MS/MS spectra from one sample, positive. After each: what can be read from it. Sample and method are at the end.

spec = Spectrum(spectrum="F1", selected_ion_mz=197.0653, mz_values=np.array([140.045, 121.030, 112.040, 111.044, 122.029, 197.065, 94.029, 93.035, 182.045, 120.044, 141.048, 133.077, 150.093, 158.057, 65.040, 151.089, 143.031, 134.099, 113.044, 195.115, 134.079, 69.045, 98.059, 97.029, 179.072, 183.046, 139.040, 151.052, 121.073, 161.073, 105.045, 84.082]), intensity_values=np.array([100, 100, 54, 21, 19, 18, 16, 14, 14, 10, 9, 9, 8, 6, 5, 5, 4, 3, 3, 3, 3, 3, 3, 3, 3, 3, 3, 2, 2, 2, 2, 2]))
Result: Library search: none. No confident formula. Fragments with one fitting formula: 140.045 C5H6N3O2+, 111.044 C6H7O2+. RT = 0.8 min

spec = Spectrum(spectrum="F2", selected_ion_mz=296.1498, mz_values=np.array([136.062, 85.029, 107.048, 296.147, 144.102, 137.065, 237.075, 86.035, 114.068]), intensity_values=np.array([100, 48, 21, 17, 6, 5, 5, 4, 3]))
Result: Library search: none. No confident formula. Fragments with one fitting formula: 144.102 C7H14NO2+, 136.062 C5H6N5+, 85.029 C4H5O2+. Often a marker: 136.062 (protonated adenine); isomers are possible. RT = 0.9 min

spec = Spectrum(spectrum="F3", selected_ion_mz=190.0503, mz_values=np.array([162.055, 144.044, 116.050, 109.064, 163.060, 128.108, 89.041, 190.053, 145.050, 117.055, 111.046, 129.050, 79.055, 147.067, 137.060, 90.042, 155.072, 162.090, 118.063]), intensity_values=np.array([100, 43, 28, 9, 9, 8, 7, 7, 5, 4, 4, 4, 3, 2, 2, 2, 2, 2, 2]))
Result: Likely formula C10H7NO3 ([M+H]+, ion C10H8NO3+). A better scan would help confirm this. RT = 1.0 min.
Assigned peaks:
162.055: C9H8NO2+ loss of CO
144.044: C9H6NO+ loss of CH2O2
116.050: C8H6N+ loss of C2H2O3

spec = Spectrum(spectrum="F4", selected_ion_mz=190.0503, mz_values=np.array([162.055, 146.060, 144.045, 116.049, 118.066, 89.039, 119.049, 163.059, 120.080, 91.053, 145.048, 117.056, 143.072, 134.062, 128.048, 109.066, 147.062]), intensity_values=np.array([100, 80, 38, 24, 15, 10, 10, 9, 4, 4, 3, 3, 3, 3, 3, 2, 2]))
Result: [M+H]+ of C10H7NO3, probably Kynurenic acid, O=C(O)c1cc(=O)c2ccccc2[nH]1. Class: Quinolines and derivatives. RT = 1.2 min.
Candidates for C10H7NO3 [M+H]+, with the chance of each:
Kynurenic acid, O=C(O)c1cc(=O)c2ccccc2[nH]1, p=0.74
8-hydroxy-2-quinolinecarboxylic acid, O=C(O)c1ccc2cccc(O)c2n1, p=0.05
other, p=0.21
Assigned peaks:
162.055: C9H8NO2+ loss of CO
146.060: C9H8NO+ loss of CO2
144.045: C9H6NO+ loss of CH2O2
119.049: C8H7O+ loss of C2HNO2
118.066: C8H8N+ loss of C2O3
116.049: C8H6N+ loss of C2H2O3
89.039: C7H5+

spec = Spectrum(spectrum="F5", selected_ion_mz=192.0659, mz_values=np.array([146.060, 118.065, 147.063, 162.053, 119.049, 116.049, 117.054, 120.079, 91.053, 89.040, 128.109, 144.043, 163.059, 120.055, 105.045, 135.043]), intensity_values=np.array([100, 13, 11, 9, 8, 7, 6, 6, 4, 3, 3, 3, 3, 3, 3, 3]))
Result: Tentatively 5-hydroxyindole-3-acetic acid, O=C(O)Cc1c[nH]c2ccc(O)cc12 (C10H9NO3, [M+H]+). Class: Indoles and derivatives. A better scan would help confirm this. RT = 1.4 min.
Candidates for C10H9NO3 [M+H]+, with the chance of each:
5-hydroxyindole-3-acetic acid, O=C(O)Cc1c[nH]c2ccc(O)cc12, p=0.59
other, p=0.41
Assigned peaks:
146.060: C9H8NO+ loss of CH2O2
119.049: C8H7O+ loss of C2H3NO2
118.065: C8H8N+ loss of C2H2O3
116.049: C8H6N+ loss of C2H4O3

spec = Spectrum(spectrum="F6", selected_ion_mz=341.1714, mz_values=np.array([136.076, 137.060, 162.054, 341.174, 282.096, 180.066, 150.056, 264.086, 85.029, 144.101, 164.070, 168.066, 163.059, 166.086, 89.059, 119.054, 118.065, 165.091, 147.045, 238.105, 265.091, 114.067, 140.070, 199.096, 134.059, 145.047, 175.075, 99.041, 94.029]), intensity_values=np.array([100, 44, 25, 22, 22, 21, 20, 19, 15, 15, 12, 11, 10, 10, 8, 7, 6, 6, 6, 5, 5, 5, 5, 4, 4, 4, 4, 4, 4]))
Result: Best ion formula, uncertain: C16H25N2O6+. Another ion of the same compound would help confirm this. RT = 2.5 min.
Assigned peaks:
341.174: C16H25N2O6+ (precursor)
264.086: C13H14NO5+ loss of C3H11NO
199.096: C10H15O4+
180.066: C9H10NO3+
175.075: C11H11O2+
168.066: C8H10NO3+
166.086: C9H12NO2+
165.091: C10H13O2+
164.070: C9H10NO2+
162.054: C9H8NO2+
150.056: C8H8NO2+
147.045: C9H7O2+
144.101: C7H14NO2+
140.070: C7H10NO2+
137.060: C8H9O2+
136.076: C8H10NO+
118.065: C8H8N+
85.029: C4H5O2+

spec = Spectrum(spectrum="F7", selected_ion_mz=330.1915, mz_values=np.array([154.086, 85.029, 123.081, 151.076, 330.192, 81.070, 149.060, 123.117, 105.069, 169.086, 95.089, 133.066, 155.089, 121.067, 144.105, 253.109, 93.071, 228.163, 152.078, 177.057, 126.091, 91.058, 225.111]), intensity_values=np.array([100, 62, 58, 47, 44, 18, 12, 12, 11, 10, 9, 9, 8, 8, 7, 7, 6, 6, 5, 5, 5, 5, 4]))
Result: Likely formula C16H27NO6 ([M+H]+, ion C16H28NO6+). Class: Fatty Acyls. RT = 2.6 min.
Assigned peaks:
330.192: C16H28NO6+ (precursor)
169.086: C9H13O3+
154.086: C8H12NO2+
151.076: C9H11O2+
149.060: C9H9O2+
126.091: C7H12NO+
123.117: C9H15+
123.081: C8H11O+
105.069: C8H9+
85.029: C4H5O2+
81.070: C6H9+

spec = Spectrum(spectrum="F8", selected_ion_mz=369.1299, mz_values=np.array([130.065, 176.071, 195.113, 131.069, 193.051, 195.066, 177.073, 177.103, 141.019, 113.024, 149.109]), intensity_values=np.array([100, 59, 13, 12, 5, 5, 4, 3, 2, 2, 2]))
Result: Likely formula C16H17NO8 ([M+NH4]+, ion C16H21N2O8+). RT = 2.7 min.
Candidates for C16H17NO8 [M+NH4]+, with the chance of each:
Indolylacetylglucuronide, O=C(Cc1c[nH]c2ccccc12)OC1OC(C(=O)O)C(O)C(O)C1O, p=0.13
O=C(O)Cc1cn(C2OC(C(=O)O)C(O)C(O)C2O)c2ccccc12 (in silico), p=0.04
other, p=0.83
Assigned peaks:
195.113: C10H15N2O2+
195.066: C10H11O4+
176.071: C10H10NO2+
130.065: C9H8N+

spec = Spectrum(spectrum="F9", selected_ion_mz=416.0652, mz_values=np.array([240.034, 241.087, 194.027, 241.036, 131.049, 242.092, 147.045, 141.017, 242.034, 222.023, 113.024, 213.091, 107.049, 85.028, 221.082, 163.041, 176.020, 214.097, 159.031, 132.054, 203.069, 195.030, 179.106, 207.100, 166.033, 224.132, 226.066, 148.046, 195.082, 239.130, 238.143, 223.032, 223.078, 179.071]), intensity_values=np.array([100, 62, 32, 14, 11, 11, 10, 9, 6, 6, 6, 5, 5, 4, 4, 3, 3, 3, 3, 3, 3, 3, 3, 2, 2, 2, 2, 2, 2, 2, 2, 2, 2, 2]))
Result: Likely formula C16H17NO10S ([M+H]+, ion C16H18NO10S+). RT = 2.7 min.
Assigned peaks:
242.034: C6H12NO7S+
241.087: C15H13O3+
240.034: C10H10NO4S+
213.091: C14H13O2+
194.027: C9H8NO2S+
147.045: C9H7O2+
131.049: C9H7O+
113.024: C5H5O3+
107.049: C7H7O+
85.028: C4H5O2+

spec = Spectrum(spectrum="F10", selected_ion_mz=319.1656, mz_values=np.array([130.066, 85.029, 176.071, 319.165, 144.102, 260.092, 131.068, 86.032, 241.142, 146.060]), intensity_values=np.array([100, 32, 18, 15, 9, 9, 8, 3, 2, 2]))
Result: Tentatively C[N+](C)(C)CC(CC(=O)[O-])OC(=O)Cc1c[nH]c2ccccc12 (C17H22N2O4, [M+H]+). Class: Indoles and derivatives. RT = 2.8 min.
Candidates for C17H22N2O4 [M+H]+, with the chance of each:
C[N+](C)(C)CC(CC(=O)[O-])OC(=O)Cc1c[nH]c2ccccc12, p=0.63
other, p=0.37
Assigned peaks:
319.165: C17H23N2O4+ (precursor)
260.092: C14H14NO4+ loss of C3H9N
176.071: C10H10NO2+
144.102: C7H14NO2+
130.066: C9H8N+
85.029: C4H5O2+

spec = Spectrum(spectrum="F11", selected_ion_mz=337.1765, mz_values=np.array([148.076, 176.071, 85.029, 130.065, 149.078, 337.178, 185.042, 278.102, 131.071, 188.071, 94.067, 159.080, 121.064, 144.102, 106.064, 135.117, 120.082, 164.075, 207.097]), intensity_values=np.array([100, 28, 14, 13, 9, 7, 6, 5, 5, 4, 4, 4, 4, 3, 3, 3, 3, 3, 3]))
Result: Best ion formula, uncertain: C17H25N2O5+. RT = 2.8 min.
Candidates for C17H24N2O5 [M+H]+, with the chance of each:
C[N+](C)(C)CC(CC(=O)[O-])OC(=O)CCC(=O)Nc1ccccc1 (in silico), p=0.14
other, p=0.86
Assigned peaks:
337.178: C17H25N2O5+ (precursor)
278.102: C14H16NO5+ loss of C3H9N
188.071: C11H10NO2+
176.071: C10H10NO2+
148.076: C9H10NO+
130.065: C9H8N+
85.029: C4H5O2+

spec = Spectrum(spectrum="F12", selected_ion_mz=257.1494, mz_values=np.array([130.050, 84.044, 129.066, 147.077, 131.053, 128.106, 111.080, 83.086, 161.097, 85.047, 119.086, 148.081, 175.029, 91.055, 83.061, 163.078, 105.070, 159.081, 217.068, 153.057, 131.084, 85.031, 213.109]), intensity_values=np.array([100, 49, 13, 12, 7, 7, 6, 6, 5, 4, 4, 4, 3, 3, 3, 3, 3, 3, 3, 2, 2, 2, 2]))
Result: Likely formula C12H20N2O4 ([M+H]+, ion C12H21N2O4+). Class: Carboxylic acids and derivatives. RT = 2.9 min.
Candidates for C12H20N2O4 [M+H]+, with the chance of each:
N(2)-[(2E)-3-methylhex-2-enoyl]-glutamine, CCCC(C)=CC(=O)NC(CCC(N)=O)C(=O)O, p=0.17
5-amino-2-(hept-2-enoylamino)-5-oxopentanoic acid, CCCCC=CC(=O)NC(CCC(N)=O)C(=O)O (in silico), p=0.06
other, p=0.77
Assigned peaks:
161.097: C11H13O+ loss of CH8N2O3
147.077: C5H11N2O3+
130.050: C5H8NO3+
129.066: C5H9N2O2+
128.106: C7H14NO+
111.080: C7H11O+
84.044: C4H6NO+
83.086: C6H11+

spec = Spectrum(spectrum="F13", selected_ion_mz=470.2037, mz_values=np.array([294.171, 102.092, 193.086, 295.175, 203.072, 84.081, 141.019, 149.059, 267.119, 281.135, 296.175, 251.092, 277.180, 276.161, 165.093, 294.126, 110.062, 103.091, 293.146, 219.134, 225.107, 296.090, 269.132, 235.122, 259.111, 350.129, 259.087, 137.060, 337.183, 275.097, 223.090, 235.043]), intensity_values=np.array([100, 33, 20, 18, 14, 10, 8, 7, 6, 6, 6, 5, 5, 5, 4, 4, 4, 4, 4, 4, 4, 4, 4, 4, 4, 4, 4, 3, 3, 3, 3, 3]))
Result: Best ion formula, uncertain: C22H32NO10+. RT = 3.0 min.
Assigned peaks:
294.171: C16H24NO4+
277.180: C17H25O3+
251.092: C13H15O5+
203.072: C15H9N+•
193.086: C11H13O3+
149.059: C9H9O2+
141.019: C6H5O4+
102.092: C5H12NO+
84.081: C5H10N+

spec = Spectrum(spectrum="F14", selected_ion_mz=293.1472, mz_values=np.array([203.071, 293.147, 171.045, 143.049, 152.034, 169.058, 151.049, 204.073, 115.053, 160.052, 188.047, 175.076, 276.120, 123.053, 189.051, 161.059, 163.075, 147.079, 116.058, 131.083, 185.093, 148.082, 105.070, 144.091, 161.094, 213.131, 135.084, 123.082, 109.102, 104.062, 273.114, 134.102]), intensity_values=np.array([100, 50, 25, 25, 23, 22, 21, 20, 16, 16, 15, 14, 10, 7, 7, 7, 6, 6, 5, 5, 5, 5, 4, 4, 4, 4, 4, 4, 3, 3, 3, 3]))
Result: Probably FA 8:1 amide of glutamine, C13H22N2O4, as [M+Na]+. RT = 3.4 min.
Assigned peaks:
293.147: C13H22N2NaO4+ (precursor)
276.120: C13H19NNaO4+ loss of NH3
185.093: C11H14NaO+
175.076: C11H11O2+
169.058: C5H10N2NaO3+
163.075: C10H11O2+
161.094: C9H14NaO+
161.059: C10H9O2+
160.052: C10H8O2+•
152.034: C7H6NO3+
143.049: C10H7O+
123.053: C4H8N2NaO+
115.053: C9H7+
105.070: C8H9+

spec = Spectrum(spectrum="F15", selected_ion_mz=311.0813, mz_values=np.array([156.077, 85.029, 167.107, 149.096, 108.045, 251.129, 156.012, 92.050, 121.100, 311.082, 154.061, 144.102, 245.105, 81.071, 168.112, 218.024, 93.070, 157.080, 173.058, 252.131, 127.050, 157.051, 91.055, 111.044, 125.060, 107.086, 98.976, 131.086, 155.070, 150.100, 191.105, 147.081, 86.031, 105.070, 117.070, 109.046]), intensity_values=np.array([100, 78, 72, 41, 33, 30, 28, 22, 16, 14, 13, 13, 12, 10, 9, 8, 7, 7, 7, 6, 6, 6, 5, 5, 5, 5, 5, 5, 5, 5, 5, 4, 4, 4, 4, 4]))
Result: Tentatively Sulfadimethoxine, COc1cc(NS(=O)(=O)c2ccc(N)cc2)nc(OC)n1 (C12H14N4O4S, [M+H]+). Class: Benzene and substituted derivatives. RT = 3.8 min.
Candidates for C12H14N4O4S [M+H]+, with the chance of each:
Sulfadimethoxine, COc1cc(NS(=O)(=O)c2ccc(N)cc2)nc(OC)n1, p=0.57
sulphamoprine, COc1cc(OC)nc(NS(=O)(=O)c2ccc(N)cc2)n1, p=0.15
Sulfadoxine, COc1ncnc(NS(=O)(=O)c2ccc(N)cc2)c1OC, p=0.10
other, p=0.18
Assigned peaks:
311.082: C12H15N4O4S+ (precursor)
167.107: C10H15O2+
156.077: C6H10N3O2+
156.012: C6H6NO2S+
155.070: C8H11O3+
154.061: C6H8N3O2+
149.096: C10H13O+
147.081: C10H11O+
131.086: C10H11+
127.050: C5H7N2O2+
125.060: C7H9O2+
117.070: C9H9+
111.044: C6H7O2+
108.045: C6H6NO+
107.086: C8H11+
105.070: C8H9+
93.070: C7H9+
92.050: C6H6N+
91.055: C7H7+
85.029: C4H5O2+

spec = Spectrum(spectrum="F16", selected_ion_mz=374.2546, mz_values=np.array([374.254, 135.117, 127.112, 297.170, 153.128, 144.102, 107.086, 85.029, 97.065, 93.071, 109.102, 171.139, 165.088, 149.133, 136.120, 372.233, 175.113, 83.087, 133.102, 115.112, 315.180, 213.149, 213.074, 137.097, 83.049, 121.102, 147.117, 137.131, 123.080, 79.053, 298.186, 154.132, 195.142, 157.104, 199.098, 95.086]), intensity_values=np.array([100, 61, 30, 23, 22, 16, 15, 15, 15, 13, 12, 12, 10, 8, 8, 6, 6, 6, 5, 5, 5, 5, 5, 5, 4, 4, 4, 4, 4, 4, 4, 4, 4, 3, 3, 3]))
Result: Likely formula C19H35NO6 ([M+H]+, ion C19H36NO6+). RT = 3.8 min.
Candidates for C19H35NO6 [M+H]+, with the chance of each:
CCCCCC(O)C1CCC(CC(=O)OC(CC(=O)[O-])C[N+](C)(C)C)O1 (in silico), p=0.12
other, p=0.88
Assigned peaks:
374.254: C19H36NO6+ (precursor)
315.180: C16H27O6+ loss of C3H9N
297.170: C16H25O5+ loss of C3H11NO
213.149: C12H21O3+
175.113: C12H15O+
171.139: C10H19O2+
153.128: C10H17O+
149.133: C11H17+
147.117: C11H15+
144.102: C7H14NO2+
137.097: C9H13O+
135.117: C10H15+
133.102: C10H13+
127.112: C8H15O+
123.080: C8H11O+
121.102: C9H13+
115.112: C7H15O+
109.102: C8H13+
107.086: C8H11+
97.065: C6H9O+
95.086: C7H11+
93.071: C7H9+
85.029: C4H5O2+
83.049: C5H7O+

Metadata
Sample origin: Homo sapiens
Acquired on: maXis
Run details: material: urine; treatment: flash freeze
Data set: Urine Storage Study 5.16.22
Accession: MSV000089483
